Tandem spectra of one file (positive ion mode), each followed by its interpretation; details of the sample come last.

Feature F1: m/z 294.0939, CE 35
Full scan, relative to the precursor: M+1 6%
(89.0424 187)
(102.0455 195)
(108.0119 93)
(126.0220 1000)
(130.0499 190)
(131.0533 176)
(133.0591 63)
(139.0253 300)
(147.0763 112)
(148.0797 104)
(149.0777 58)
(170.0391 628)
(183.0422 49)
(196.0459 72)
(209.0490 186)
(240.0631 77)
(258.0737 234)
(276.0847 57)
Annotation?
Neutral losses: 2 H2O to 258.0737. Fragments with one fitting formula: 147.0763 C5H11N2O3+, 130.0499 C5H8NO3+. Retention time: 452 s.

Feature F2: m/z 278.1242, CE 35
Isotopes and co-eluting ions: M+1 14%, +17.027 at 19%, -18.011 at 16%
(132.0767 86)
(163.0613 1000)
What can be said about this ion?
Likely Queuine, Nc1nc2[nH]cc(CNC3C=CC(O)C3O)c2c(=O)[nH]1 (C12H15N5O3, [M+H]+). Class: Pyrrolopyrimidines. Retention time: 458 s.
Assigned peaks: 163.0613 C7H7N4O+ | 132.0767 C4H10N3O2+
Candidates for C12H15N5O3 [M+H]+, with the chance of each: Queuine, Nc1nc2[nH]cc(CNC3C=CC(O)C3O)c2c(=O)[nH]1, p=0.82 | none of these, p=0.18

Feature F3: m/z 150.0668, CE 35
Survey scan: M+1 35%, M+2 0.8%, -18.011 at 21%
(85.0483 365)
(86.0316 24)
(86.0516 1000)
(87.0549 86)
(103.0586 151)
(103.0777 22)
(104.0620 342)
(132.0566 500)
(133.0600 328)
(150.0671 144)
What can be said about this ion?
Composition C5H10NO4+; not identified further. The selected precursor is its M+2 isotope peak. Retention time: 461 s.

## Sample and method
Organism or sample type: Mus musculus
Acquired on: Thermo Q Exactive Orbitrap
Study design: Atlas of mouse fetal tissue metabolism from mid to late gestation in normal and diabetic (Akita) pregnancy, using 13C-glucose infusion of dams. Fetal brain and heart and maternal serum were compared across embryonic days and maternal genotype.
Treatment: 13C-glucose infusion of dam for 3 hours
Material: fetal brain
Time: embryonic day 15
Health: diabetic pregnancy (hyperglycemic)
Genotype: Akita diabetic dam
Study: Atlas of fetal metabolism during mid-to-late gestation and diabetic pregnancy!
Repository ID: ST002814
